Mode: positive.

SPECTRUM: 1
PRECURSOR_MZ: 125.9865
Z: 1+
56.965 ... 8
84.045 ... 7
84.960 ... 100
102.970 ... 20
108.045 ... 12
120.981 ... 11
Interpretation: Likely calcium adduct ion: CaC3H4NO2+. RT 4.7 min.

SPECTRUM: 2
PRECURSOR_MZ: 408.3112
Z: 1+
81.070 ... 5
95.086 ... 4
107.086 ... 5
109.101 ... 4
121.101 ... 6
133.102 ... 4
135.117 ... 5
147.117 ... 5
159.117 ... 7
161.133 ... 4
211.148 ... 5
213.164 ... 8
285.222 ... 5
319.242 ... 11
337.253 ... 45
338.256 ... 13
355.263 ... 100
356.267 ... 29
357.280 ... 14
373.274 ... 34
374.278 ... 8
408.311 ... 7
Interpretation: Tentatively 7alpha-hydroxy-3-oxo-5beta-cholan-24-oate, CC(CCC(=O)O)C1CCC2C3C(O)CC4CC(=O)CCC4(C)C3CCC12C or a related isomer (C24H38O4, [M+NH4]+). Likely class: Steroids and steroid derivatives. RT 5.0 min.
Candidates for C24H38O4 [M+NH4]+, with the chance of each: 7alpha-hydroxy-3-oxo-5beta-cholan-24-oate, CC(CCC(=O)O)C1CCC2C3C(O)CC4CC(=O)CCC4(C)C3CCC12C: 0.42 | 12alpha-hydroxy-3-oxo-5beta-cholan-24-oate, CC(CCC(=O)O)C1CCC2C3CCC4CC(=O)CCC4(C)C3CC(O)C12C: 0.24 | 3beta-Hydroxy-11-oxo-5beta-cholan-24-oic Acid, CC(CCC(=O)O)C1CCC2C3CCC4CC(O)CCC4(C)C3C(=O)CC12C: 0.06 | CC(CCC(=O)O)C1CCC2C3CC(=O)C4CC(O)CCC4(C)C3CCC12C: 0.05 | not listed: 0.23
Fragment ions: 408.311 = C24H42NO4+ (precursor) | 373.274 = C24H37O3+ loss of H2O + NH3 | 355.263 = C24H35O2+ loss of 2 H2O + NH3 | 337.253 = C24H33O+ loss of H9NO3 | 319.242 = C24H31+ loss of H11NO4 | 213.164 = C16H21+ | 211.148 = C16H19+ | 161.133 = C12H17+ | 159.117 = C12H15+ | 147.117 = C11H15+ | 135.117 = C10H15+ | 133.102 = C10H13+ | 121.101 = C9H13+ | 109.101 = C8H13+ | 107.086 = C8H11+ | 95.086 = C7H11+ | 81.070 = C6H9+

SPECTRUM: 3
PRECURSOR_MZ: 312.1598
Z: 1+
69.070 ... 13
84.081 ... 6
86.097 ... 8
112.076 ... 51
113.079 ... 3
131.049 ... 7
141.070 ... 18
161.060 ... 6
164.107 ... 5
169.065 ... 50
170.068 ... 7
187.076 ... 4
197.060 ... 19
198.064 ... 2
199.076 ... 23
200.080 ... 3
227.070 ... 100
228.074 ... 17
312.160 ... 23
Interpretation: [M+H]+ of C19H21NO3, probably Piperettine, O=C(C=CC=CC=Cc1ccc2c(c1)OCO2)N1CCCCC1. Likely class: Benzodioxoles. RT 5.0 min.
Candidates for C19H21NO3 [M+H]+, with the chance of each: Piperettine, O=C(C=CC=CC=Cc1ccc2c(c1)OCO2)N1CCCCC1: 0.72 | not listed: 0.28
Fragment ions: 312.160 = C19H22NO3+ (precursor) | 227.070 = C14H11O3+ (*C(=O)C=CC=CC=Cc1ccc2c(c1)OCO2) | 199.076 = C13H11O2+ (*C=CC=CC=Cc1ccc2c(c1)OCO2) | 197.060 = C13H9O2+ | 169.065 = C12H9O+ | 164.107 = C10H14NO+ (*C=CC=CC(=O)N1CCCCC1) | 161.060 = C10H9O2+ | 141.070 = C11H9+ | 131.049 = C9H7O+ | 112.076 = C6H10NO+ (*C(=O)N1CCCCC1) | 86.097 = C5H12N+ (*N1CCCCC1) | 84.081 = C5H10N+ tetrahydropyridinium (piperidine type) | 69.070 = C5H9+

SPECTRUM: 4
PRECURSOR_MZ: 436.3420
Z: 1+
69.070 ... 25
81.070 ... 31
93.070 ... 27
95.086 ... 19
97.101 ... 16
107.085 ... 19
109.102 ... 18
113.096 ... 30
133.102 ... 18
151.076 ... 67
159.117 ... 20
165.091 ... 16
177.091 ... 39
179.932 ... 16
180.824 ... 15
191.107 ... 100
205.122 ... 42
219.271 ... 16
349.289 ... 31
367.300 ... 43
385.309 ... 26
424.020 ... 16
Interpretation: Ion formula probably C26H46NO4+. RT 5.0 min.
Candidates for C26H42O4 [M+NH4]+, with the chance of each: Maxacalcitol, C=C1C(=CC=C2CCCC3(C)C2CCC3C(C)OCCC(C)(C)O)CC(O)CC1O: 0.30 | C=C1C(=CC=C2CCCC3(C)C2CCC3C(C)COCC(C)(C)O)CC(O)CC1O: 0.07 | not listed: 0.63
Fragment ions: 205.122 = C13H17O2+ | 191.107 = C12H15O2+ | 177.091 = C11H13O2+ | 165.091 = C10H13O2+ | 159.117 = C12H15+ | 151.076 = C9H11O2+ | 133.102 = C10H13+ | 113.096 = C7H13O+ | 109.102 = C8H13+ | 107.085 = C8H11+ | 97.101 = C7H13+ | 95.086 = C7H11+ | 93.070 = C7H9+ | 81.070 = C6H9+ | 69.070 = C5H9+

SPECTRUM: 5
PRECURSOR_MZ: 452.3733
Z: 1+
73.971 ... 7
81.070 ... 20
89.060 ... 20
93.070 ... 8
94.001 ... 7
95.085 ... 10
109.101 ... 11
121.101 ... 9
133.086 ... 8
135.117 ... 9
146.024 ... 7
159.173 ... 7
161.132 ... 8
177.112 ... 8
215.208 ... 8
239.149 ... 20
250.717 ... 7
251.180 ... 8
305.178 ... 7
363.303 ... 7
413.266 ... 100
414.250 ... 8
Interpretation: Ion formula C27H50NO4+; adduct and structure open. This scan alone may not settle the call. Much of the strong signal is not assigned to this ion. RT 4.7 min.

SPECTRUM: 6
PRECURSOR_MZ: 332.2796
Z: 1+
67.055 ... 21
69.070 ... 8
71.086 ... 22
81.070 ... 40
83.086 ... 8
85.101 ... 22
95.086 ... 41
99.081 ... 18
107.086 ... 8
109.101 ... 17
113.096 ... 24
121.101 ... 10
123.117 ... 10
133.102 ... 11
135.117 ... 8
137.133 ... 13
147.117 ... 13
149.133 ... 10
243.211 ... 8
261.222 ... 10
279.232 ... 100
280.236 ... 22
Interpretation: Likely formula C18H34O4 ([M+NH4]+, ion C18H38NO4+). RT 4.8 min.
Fragment ions: 279.232 = C18H31O2+ loss of 2 H2O + NH3 | 261.222 = C18H29O+ loss of H9NO3 | 243.211 = C18H27+ loss of H11NO4 | 149.133 = C11H17+ | 147.117 = C11H15+ | 137.133 = C10H17+ | 135.117 = C10H15+ | 133.102 = C10H13+ | 123.117 = C9H15+ | 121.101 = C9H13+ | 113.096 = C7H13O+ | 109.101 = C8H13+ | 107.086 = C8H11+ | 99.081 = C6H11O+ | 95.086 = C7H11+ | 85.101 = C6H13+ | 83.086 = C6H11+ | 81.070 = C6H9+ | 71.086 = C5H11+ | 69.070 = C5H9+ | 67.055 = C5H7+

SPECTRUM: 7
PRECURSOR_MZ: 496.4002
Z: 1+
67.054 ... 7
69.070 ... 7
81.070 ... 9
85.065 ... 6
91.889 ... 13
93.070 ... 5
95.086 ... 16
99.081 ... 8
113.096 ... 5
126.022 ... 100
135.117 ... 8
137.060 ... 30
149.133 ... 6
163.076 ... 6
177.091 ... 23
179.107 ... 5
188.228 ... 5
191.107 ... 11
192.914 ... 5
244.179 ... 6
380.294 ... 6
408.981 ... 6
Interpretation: Ion formula probably C29H54NO5+. Much of the strong signal is not assigned to this ion. RT 5.0 min.

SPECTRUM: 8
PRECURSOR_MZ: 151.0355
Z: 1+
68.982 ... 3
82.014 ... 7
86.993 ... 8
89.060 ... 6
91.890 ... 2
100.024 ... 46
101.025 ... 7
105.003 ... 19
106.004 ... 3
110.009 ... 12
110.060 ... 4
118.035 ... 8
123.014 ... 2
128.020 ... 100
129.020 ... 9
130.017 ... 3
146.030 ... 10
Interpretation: Likely magnesium adduct ion: MgC5H7N2O2+. RT 4.8 min.

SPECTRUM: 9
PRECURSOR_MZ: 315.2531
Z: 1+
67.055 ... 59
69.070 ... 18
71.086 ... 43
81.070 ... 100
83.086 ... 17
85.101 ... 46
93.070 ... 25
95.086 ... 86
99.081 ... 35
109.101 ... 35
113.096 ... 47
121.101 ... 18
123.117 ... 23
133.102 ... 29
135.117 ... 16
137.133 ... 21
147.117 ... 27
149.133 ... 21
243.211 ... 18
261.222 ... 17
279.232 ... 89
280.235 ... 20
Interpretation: Likely formula C18H34O4 ([M+H]+, ion C18H35O4+). Likely class: Fatty Acyls. RT 4.8 min.
Fragment ions: 279.232 = C18H31O2+ loss of 2 H2O | 261.222 = C18H29O+ loss of 3 H2O | 243.211 = C18H27+ loss of H8O4 | 149.133 = C11H17+ | 147.117 = C11H15+ | 137.133 = C10H17+ | 135.117 = C10H15+ | 133.102 = C10H13+ | 123.117 = C9H15+ | 121.101 = C9H13+ | 113.096 = C7H13O+ | 109.101 = C8H13+ | 99.081 = C6H11O+ | 95.086 = C7H11+ | 93.070 = C7H9+ | 85.101 = C6H13+ | 83.086 = C6H11+ | 81.070 = C6H9+ | 71.086 = C5H11+ | 69.070 = C5H9+ | 67.055 = C5H7+

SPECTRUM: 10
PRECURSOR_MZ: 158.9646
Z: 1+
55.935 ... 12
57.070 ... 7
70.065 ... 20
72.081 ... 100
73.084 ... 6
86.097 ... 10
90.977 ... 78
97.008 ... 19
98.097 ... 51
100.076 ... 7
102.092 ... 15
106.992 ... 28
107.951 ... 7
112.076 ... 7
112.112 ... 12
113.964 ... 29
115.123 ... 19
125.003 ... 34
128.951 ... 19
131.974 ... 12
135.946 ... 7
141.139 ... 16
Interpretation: No annotation. RT 4.7 min.

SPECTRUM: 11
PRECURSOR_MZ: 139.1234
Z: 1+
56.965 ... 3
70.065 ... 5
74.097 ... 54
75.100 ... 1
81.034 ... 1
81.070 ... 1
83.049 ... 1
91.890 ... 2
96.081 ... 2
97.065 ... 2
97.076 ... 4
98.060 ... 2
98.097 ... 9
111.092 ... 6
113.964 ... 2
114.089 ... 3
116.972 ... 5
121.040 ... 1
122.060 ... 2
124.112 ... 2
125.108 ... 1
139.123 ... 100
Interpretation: Ion formula probably C8H15N2+. This scan alone may not settle the call. RT 4.9 min.
Fragment ions: 139.123 = C8H15N2+ (precursor) | 111.092 = C6H11N2+ loss of C2H4 | 98.097 = C6H12N+ loss of C2H3N | 97.076 = C5H9N2+ loss of C3H6 | 74.097 = C4H12N+ loss of C4H3N | 70.065 = C4H8N+ loss of C4H7N

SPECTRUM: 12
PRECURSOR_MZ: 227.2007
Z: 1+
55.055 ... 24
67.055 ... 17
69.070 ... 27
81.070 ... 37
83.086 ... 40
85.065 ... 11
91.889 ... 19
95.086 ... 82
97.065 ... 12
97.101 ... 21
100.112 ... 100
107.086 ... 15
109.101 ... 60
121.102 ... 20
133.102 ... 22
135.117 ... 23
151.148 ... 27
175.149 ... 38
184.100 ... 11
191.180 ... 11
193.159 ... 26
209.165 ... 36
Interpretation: Likely formula C14H26O2 ([M+H]+, ion C14H27O2+). RT 4.9 min.
Fragment ions: 193.159 = C13H21O+ loss of CH6O | 191.180 = C14H23+ loss of 2 H2O | 175.149 = C13H19+ loss of CH8O2 | 151.148 = C11H19+ loss of C3H8O2 | 121.102 = C9H13+ | 109.101 = C8H13+ | 107.086 = C8H11+ | 97.101 = C7H13+ | 97.065 = C6H9O+ | 95.086 = C7H11+ | 85.065 = C5H9O+ | 83.086 = C6H11+ | 81.070 = C6H9+ | 69.070 = C5H9+ | 67.055 = C5H7+ | 55.055 = C4H7+

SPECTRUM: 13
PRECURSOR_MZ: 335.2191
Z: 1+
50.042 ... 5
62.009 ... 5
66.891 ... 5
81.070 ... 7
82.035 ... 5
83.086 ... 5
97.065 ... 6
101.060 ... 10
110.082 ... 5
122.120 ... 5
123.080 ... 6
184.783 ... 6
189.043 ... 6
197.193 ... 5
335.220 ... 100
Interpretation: Ion formula probably C18H32NaO4+. This scan alone may not settle the call. RT 5.0 min.

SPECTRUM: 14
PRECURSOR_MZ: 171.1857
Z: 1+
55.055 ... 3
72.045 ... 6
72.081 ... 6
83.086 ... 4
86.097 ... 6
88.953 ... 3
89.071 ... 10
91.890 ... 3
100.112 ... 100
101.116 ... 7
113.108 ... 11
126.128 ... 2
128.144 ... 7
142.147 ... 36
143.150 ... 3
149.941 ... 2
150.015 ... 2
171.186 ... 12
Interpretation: Likely formula C10H22N2 ([M+H]+, ion C10H23N2+). RT 4.9 min.
Candidates for C10H22N2 [M+H]+, with the chance of each: N,N,N',N'-tetraethylethene-1,2-diamine, CCN(C=CN(CC)CC)CC: 0.17 | not listed: 0.83
Fragment ions: 171.186 = C10H23N2+ (precursor) | 128.144 = C8H18N+ loss of C2H5N | 113.108 = C6H13N2+ loss of C4H10 | 100.112 = C6H14N+ loss of C4H9N | 86.097 = C5H12N+ loss of C5H11N | 72.081 = C4H10N+ loss of C6H13N

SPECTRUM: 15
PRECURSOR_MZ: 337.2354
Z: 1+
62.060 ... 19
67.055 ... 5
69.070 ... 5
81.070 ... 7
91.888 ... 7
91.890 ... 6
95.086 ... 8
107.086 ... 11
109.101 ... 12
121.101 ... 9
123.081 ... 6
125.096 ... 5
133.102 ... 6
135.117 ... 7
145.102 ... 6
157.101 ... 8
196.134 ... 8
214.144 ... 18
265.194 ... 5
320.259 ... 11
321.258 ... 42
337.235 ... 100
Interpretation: Ion formula probably C18H34NaO4+. This scan alone may not settle the call. RT 4.9 min.

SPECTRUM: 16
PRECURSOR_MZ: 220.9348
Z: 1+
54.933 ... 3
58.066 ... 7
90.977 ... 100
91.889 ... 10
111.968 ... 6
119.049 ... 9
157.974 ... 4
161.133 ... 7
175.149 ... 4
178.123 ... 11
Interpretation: Likely inorganic or metal-containing ion. RT 4.7 min.

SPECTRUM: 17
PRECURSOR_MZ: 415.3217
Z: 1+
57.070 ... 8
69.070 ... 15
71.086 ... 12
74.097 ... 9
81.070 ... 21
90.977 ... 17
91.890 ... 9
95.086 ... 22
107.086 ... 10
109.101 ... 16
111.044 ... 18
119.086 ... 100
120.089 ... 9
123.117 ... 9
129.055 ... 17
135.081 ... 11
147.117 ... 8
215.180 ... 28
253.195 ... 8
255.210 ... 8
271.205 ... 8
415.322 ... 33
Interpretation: Ion formula probably C27H43O3+. RT 4.7 min.
Candidates for C27H44O4 [M+H-H2O]+, with the chance of each: Calcitetrol, C=C1C(=CC=C2CCCC3(C)C2CCC3C(C)CCC(O)C(C)(C)O)CC(O)CC1O: 0.10 | not listed: 0.90
Fragment ions: 415.322 = C27H43O3+ (precursor) | 271.205 = C19H27O+ | 253.195 = C19H25+ | 215.180 = C16H23+ | 147.117 = C11H15+ | 135.081 = C9H11O+ | 129.055 = C6H9O3+ | 123.117 = C9H15+ | 119.086 = C9H11+ | 111.044 = C6H7O2+ | 109.101 = C8H13+ | 107.086 = C8H11+ | 95.086 = C7H11+ | 81.070 = C6H9+ | 71.086 = C5H11+ | 69.070 = C5H9+ | 57.070 = C4H9+

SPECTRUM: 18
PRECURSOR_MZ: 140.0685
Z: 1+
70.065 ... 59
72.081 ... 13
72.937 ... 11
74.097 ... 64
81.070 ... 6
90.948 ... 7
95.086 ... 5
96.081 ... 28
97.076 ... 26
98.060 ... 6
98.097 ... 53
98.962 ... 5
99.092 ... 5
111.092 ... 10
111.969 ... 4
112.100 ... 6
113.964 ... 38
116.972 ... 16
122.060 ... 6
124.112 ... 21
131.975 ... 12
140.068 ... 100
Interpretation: Small ions: 98.060 C5H8NO+, 72.081 C4H10N+, 70.065 C4H8N+. RT 5.0 min.

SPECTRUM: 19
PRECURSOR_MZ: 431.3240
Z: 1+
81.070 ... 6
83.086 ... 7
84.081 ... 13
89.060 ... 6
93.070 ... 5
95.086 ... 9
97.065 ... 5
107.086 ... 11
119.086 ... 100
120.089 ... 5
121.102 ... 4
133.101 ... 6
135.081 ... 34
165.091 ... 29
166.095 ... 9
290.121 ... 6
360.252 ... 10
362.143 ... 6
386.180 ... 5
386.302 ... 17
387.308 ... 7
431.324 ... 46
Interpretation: Probably FA 18:2 amide of lysine, C24H44N2O3, as [M+Na]+. This ion alone may not settle the call. RT 4.9 min.
Fragment ions: 431.324 = C24H44N2NaO3+ (precursor) | 360.252 = C20H35NNaO3+ loss of C4H9N | 165.091 = C10H13O2+ | 135.081 = C9H11O+ | 133.101 = C10H13+ | 121.102 = C9H13+ | 119.086 = C9H11+ | 107.086 = C8H11+ | 97.065 = C6H9O+ | 95.086 = C7H11+ | 93.070 = C7H9+ | 84.081 = C5H10N+ | 83.086 = C6H11+ | 81.070 = C6H9+

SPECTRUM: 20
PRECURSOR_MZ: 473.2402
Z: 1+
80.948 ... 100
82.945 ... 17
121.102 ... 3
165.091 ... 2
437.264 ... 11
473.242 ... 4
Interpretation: Ion formula probably C24H33N4O6+. The call may need more than this one scan. Much of the strong signal is not assigned to this ion. RT 5.0 min.

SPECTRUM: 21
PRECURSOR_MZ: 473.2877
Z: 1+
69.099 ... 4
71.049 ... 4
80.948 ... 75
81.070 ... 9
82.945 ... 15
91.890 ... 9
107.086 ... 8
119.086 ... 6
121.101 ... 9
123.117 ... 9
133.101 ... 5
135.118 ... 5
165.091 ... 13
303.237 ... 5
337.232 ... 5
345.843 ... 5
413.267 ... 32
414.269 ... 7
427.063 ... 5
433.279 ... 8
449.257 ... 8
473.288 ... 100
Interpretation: Likely formula C26H42O6 ([M+Na]+, ion C26H42NaO6+). RT 4.9 min.

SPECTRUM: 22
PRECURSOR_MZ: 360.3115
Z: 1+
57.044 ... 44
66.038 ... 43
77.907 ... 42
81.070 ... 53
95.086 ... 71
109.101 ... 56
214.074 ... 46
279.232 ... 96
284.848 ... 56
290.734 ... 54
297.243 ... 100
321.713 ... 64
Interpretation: Ion formula probably C20H42NO4+. RT 4.8 min.
Fragment ions: 297.243 = C18H33O3+ loss of C2H9NO | 279.232 = C18H31O2+ loss of C2H11NO2 | 109.101 = C8H13+ | 95.086 = C7H11+ | 81.070 = C6H9+

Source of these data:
Source: Homo sapiens
Acquired on: Q Exactive
Preparation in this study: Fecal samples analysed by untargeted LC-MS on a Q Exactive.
Clinical group: inflammatory bowel disease
Material: feces
Dataset: IBD Stool Samples Metabolomics
Keywords: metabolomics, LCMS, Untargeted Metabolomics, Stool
